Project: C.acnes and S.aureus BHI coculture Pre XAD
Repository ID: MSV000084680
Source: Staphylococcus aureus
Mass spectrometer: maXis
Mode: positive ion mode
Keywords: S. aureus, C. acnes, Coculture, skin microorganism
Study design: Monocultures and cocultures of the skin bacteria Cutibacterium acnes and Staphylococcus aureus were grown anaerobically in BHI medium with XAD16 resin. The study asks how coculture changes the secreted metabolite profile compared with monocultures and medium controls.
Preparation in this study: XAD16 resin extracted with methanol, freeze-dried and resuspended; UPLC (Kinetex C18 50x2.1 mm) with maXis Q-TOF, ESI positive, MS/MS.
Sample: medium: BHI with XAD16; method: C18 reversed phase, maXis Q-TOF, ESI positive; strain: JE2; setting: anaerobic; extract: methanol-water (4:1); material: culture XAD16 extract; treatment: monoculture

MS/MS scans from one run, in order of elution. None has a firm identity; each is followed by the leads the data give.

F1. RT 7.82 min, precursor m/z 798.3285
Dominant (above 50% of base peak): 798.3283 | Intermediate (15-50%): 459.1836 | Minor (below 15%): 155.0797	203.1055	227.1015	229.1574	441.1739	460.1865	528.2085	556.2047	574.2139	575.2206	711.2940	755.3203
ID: C35H49N7NaO13+; most likely C35H49N7O13 as [M+Na]+. No structure assigned. Class: Polypeptides. This ion alone may not settle the call.
Annotated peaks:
155.0797 = C5H12N2NaO2+
203.1055 = C11H13N3O+•
227.1015 = C9H12N6Na+
229.1574 = C14H19N3+•
574.2139 = C26H32N5O10+
711.2940 = C32H44N6NaO11+ loss of C3H5NO2
755.3203 = C34H48N6NaO12+ loss of HNCO
798.3283 = C35H49N7NaO13+ precursor

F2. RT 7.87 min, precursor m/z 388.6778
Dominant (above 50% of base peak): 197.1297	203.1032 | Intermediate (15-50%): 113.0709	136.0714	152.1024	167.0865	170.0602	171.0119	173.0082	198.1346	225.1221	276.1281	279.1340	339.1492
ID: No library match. No formula scored well. Low-mass fragments fit 173.0082 C6H5O6+, 113.0709 C5H9N2O+.

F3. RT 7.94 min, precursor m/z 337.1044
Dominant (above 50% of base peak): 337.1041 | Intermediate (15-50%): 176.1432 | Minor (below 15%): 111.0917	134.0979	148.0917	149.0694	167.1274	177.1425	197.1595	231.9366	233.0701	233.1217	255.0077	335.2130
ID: Composition C18H18NaO5+; not identified further. This ion alone may not settle the call.

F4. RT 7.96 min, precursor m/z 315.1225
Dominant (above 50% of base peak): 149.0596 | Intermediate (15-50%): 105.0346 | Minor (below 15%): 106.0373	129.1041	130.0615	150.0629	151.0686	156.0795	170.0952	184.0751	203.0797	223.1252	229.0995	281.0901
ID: [M+H]+ of C18H18O5, probably Diethylene glycol dibenzoate, O=C(OCCOCCOC(=O)c1ccccc1)c1ccccc1. This scan alone may not settle the call.
Annotated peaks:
149.0596 = C9H9O2+ (piece *CCOC(=O)c1ccccc1)
Ranked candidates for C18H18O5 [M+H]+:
Diethylene glycol dibenzoate, O=C(OCCOCCOC(=O)c1ccccc1)c1ccccc1: 87%
other: 13%

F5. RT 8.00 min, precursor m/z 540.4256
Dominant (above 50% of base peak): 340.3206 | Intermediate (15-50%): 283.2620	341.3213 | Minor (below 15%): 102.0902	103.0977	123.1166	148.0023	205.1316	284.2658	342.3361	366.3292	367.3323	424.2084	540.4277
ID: C31H58NO6+; most likely C31H57NO6 as [M+H]+. No structure assigned. Class: Fatty Acyls.
Annotated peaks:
123.1166 = C9H15+
340.3206 = C21H42NO2+
342.3361 = C21H44NO2+
540.4277 = C31H58NO6+ precursor
Ranked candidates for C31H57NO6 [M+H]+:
CCCCCCCCCCCCCCCC(=O)OCCN1C(C)(C)CC(OC(=O)CCC(=O)O)CC1(C)C (in silico): 23%
other: 77%

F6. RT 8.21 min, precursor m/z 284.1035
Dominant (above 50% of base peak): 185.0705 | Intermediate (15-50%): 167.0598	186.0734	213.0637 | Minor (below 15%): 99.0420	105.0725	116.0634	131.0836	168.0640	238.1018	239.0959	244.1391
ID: Ion formula probably C15H14N3O3+. This scan alone may not settle the call.
Annotated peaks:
167.0598 = C11H7N2+
185.0705 = C11H9N2O+ loss of C4H5NO2
Ranked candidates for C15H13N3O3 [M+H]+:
2-(9H-pyrido[3,4-b]indole-3-carbonylamino)propanoic acid, CC(NC(=O)c1cc2c(cn1)[nH]c1ccccc12)C(=O)O: 18%
CC(NC(=O)c1nccc2c1[nH]c1ccccc12)C(=O)O (in silico): 9%
other: 73%

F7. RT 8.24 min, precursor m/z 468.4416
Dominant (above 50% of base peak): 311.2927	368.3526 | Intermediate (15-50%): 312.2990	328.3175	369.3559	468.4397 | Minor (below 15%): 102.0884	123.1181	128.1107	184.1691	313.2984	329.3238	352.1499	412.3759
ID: Composition C29H58NO3+; not identified further. This scan alone may not settle the call.

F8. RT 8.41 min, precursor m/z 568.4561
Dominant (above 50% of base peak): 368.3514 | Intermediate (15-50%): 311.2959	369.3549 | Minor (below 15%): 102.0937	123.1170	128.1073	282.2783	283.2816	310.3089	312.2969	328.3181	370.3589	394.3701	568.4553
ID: C33H62NO6+; most likely C33H61NO6 as [M+H]+. No structure assigned.
Annotated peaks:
123.1170 = C9H15+
282.2783 = C18H36NO+
368.3514 = C23H46NO2+
568.4553 = C33H62NO6+ precursor
Ranked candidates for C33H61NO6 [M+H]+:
CCCCCCCCCCCCCCCCCC(=O)OCCN1C(C)(C)CC(OC(=O)CCC(=O)O)CC1(C)C (in silico): 21%
other: 79%

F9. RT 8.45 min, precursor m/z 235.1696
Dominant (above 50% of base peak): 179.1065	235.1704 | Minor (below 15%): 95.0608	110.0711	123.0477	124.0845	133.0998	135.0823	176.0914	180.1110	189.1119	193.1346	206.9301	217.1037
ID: C15H23O2+; most likely C15H22O2 as [M+H]+. No structure assigned. This scan alone may not settle the call.
Annotated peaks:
179.1065 = C11H15O2+ loss of C4H8
235.1704 = C15H23O2+ precursor
Ranked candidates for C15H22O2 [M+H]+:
CCc1ccc(C(=O)OC(CC)C(C)C)cc1: 10%
butyl 4-tert-butylbenzoate, CCCCOC(=O)c1ccc(C(C)(C)C)cc1: 4%
heptyl 2-methylbenzoate, CCCCCCCOC(=O)c1ccccc1C: 4%
other: 82%

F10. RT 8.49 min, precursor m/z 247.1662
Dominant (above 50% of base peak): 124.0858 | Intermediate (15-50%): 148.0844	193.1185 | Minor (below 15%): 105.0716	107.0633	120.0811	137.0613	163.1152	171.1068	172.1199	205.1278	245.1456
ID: Ion formula probably C12H19N6+. This scan alone may not settle the call.

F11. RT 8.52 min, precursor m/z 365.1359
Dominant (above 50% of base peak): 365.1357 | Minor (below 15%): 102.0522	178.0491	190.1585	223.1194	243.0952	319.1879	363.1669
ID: Ion formula probably C20H22NaO5+. This scan alone may not settle the call.

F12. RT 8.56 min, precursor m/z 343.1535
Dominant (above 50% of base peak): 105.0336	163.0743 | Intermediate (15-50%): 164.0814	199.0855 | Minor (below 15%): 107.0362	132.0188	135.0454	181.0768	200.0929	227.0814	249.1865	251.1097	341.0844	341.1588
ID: Composition C20H23O5+; not identified further. This scan alone may not settle the call.

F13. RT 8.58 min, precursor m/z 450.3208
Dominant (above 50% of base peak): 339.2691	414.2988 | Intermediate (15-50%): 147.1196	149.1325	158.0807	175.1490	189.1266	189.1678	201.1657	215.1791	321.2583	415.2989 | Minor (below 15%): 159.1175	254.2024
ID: Composition C26H44NO5+; not identified further.

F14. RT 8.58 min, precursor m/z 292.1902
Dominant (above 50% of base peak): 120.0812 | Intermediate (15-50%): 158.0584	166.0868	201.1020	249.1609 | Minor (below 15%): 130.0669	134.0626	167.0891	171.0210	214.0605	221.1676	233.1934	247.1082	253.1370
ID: C17H26NO3+; most likely C17H25NO3 as [M+H]+. No structure assigned. This scan alone may not settle the call.
Annotated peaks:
120.0812 = C8H10N+
166.0868 = C9H12NO2+

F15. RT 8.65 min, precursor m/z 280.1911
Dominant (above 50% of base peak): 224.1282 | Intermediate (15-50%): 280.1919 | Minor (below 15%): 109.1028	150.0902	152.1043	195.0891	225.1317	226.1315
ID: Ion formula probably C16H26NO3+. This scan alone may not settle the call.
Annotated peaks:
195.0891 = C10H13NO3+•
224.1282 = C12H18NO3+ loss of C4H8
280.1919 = C16H26NO3+ precursor

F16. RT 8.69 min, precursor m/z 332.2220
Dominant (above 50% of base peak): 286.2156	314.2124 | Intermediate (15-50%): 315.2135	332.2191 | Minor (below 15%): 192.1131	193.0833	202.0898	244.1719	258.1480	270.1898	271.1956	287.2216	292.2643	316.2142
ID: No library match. No formula scored well. Precursor loses H2O to 314.2124, CH2O2 to 286.2156.

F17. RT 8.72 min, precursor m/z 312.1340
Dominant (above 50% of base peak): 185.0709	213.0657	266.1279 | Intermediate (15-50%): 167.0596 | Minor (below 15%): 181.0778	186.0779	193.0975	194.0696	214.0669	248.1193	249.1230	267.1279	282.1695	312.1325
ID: Tentatively CC(C)C(NC(=O)c1cc2c(cn1)[nH]c1ccccc12)C(=O)O (C17H17N3O3, [M+H]+).
Annotated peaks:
167.0596 = C11H7N2+
185.0709 = C11H9N2O+
193.0975 = C10H13N2O2+
213.0657 = C12H9N2O2+ loss of C5H9NO
266.1279 = C16H16N3O+ loss of CH2O2
312.1325 = C17H18N3O3+ precursor
Ranked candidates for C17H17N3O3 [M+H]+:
CC(C)C(NC(=O)c1cc2c(cn1)[nH]c1ccccc12)C(=O)O: 56%
CC(C)C(NC(=O)c1nccc2c1[nH]c1ccccc12)C(=O)O (in silico): 5%
other: 39%

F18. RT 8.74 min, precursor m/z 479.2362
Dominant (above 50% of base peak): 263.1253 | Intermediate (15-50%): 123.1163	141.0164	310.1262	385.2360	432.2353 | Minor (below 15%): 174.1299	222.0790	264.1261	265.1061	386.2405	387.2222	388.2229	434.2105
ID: C22H36N2NaO8+; most likely C22H36N2O8 as [M+Na]+. No structure assigned.
Annotated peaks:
123.1163 = C9H15+
141.0164 = C4H6NaO4+
263.1253 = C13H20NaO4+
265.1061 = C14H17O5+
310.1262 = C13H21NNaO6+

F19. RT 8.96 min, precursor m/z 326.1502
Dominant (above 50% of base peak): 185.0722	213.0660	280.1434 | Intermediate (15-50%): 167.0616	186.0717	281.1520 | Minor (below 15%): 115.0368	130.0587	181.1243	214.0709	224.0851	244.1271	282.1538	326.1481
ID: Ion formula probably C18H20N3O3+. This scan alone may not settle the call.

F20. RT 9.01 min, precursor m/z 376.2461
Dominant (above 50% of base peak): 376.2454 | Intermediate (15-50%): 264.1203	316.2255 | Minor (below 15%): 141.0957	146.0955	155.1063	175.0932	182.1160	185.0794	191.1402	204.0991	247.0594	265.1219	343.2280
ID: Ion formula probably C20H35NNaO4+.
Annotated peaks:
146.0955 = C10H12N+
155.1063 = C9H15O2+
182.1160 = C8H17NNaO2+
191.1402 = C11H20NaO+
204.0991 = C10H15NNaO2+
264.1203 = C12H19NNaO4+
316.2255 = C18H31NNaO2+ loss of C2H4O2
376.2454 = C20H35NNaO4+ precursor

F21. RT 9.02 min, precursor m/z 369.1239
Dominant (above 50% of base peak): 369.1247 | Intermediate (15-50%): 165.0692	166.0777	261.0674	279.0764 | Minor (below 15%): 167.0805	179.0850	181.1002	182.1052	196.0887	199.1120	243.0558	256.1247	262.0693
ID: C21H22O4P+; most likely C21H21O4P as [M+H]+. No structure assigned. Class: Organic phosphoric acids and derivatives.
Annotated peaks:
165.0692 = C13H9+
166.0777 = C13H10+•
179.0850 = C14H11+
181.1002 = C14H13+
196.0887 = C14H12O+•
199.1120 = C14H15O+
256.1247 = C20H16+•
261.0674 = C14H14O3P+
369.1247 = C21H22O4P+ precursor
Ranked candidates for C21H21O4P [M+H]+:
Tri-o-tolyl phosphate, Cc1ccccc1OP(=O)(Oc1ccccc1C)Oc1ccccc1C: 21%
Tris(4-methylphenyl) phosphate, Cc1ccc(OP(=O)(Oc2ccc(C)cc2)Oc2ccc(C)cc2)cc1: 15%
Tri-m-Tolyl Phosphate, Cc1cccc(OP(=O)(Oc2cccc(C)c2)Oc2cccc(C)c2)c1: 11%
Cc1ccc(OP(=O)(Oc2cccc(C)c2)Oc2cccc(C)c2)cc1: 3%
other: 50%

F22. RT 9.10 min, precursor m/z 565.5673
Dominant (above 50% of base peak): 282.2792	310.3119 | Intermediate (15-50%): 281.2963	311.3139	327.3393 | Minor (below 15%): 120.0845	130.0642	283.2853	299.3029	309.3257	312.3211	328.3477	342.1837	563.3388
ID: Composition C36H73N2O2+; not identified further. This scan alone may not settle the call.

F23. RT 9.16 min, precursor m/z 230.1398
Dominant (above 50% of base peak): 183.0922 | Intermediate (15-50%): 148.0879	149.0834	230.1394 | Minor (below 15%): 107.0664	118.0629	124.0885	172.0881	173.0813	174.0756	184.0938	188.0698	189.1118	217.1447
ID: Ion formula probably C12H16N5+. This scan alone may not settle the call.

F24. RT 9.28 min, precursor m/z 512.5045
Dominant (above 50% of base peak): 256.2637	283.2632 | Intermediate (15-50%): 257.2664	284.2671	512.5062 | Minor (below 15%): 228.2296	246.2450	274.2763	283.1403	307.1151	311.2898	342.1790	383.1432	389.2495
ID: Composition C32H66NO3+; not identified further. This scan alone may not settle the call.
Annotated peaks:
256.2637 = C16H34NO+
283.2632 = C18H35O2+
512.5062 = C32H66NO3+ precursor

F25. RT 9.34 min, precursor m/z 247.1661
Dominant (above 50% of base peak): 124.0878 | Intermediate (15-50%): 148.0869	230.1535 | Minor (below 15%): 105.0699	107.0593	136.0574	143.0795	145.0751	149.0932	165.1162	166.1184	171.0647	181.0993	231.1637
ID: Composition C12H19N6+; not identified further. This scan alone may not settle the call.
Annotated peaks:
105.0699 = C8H9+
124.0878 = C6H10N3+
145.0751 = C9H9N2+
148.0869 = C8H10N3+ loss of C4H9N3

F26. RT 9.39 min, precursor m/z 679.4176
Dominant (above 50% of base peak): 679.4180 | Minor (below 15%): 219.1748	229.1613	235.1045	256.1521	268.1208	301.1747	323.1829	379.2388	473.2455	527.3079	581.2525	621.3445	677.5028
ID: Composition C39H60NaO8+; not identified further. This ion alone may not settle the call.

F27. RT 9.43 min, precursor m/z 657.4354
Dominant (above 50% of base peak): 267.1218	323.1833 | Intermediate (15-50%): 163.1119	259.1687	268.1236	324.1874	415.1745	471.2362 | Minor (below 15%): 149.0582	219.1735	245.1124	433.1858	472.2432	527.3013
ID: Tentatively CC(C)(C)c1cc(CCC(=O)OCC(CO)(CO)COC(=O)CCc2cc(C(C)(C)C)c(O)c(C(C)(C)C)c2)cc(C(C)(C)C)c1O (C39H60O8, [M+H]+). Class: Benzene and substituted derivatives.
Annotated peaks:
163.1119 = C11H15O+
219.1735 = C15H23O+
259.1687 = C17H23O2+
267.1218 = C14H19O5+
415.1745 = C23H27O7+
433.1858 = C23H29O8+
527.3013 = C31H43O7+
Ranked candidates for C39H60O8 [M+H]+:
CC(C)(C)c1cc(CCC(=O)OCC(CO)(CO)COC(=O)CCc2cc(C(C)(C)C)c(O)c(C(C)(C)C)c2)cc(C(C)(C)C)c1O: 64%
CC(C)(C)c1cc(CCC(=O)OCC(C)(COC(=O)CCc2cc(C(C)(C)C)c(O)c(C(C)(C)C)c2)C(O)O)cc(C(C)(C)C)c1O: 7%
other: 29%

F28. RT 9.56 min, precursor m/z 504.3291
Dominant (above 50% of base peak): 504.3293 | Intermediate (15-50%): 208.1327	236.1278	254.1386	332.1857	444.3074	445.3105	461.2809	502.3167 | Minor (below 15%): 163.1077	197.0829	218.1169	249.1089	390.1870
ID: Ion formula probably C27H47NNaO6+.

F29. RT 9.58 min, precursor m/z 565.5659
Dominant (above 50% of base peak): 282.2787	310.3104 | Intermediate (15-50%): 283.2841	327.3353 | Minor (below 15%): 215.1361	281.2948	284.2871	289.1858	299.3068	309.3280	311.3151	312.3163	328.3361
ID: Likely N-[2-(hexadecanoylamino)ethyl]octadecanamide, CCCCCCCCCCCCCCCCCC(=O)NCCNC(=O)CCCCCCCCCCCCCCC or a close isomer (C36H72N2O2, [M+H]+). Class: Fatty Acyls. This scan alone may not settle the call.
Annotated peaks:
281.2948 = C18H37N2+
282.2787 = C18H36NO+
310.3104 = C20H40NO+
Ranked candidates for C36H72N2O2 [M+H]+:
N-[2-(hexadecanoylamino)ethyl]octadecanamide, CCCCCCCCCCCCCCCCCC(=O)NCCNC(=O)CCCCCCCCCCCCCCC: 73%
other: 27%
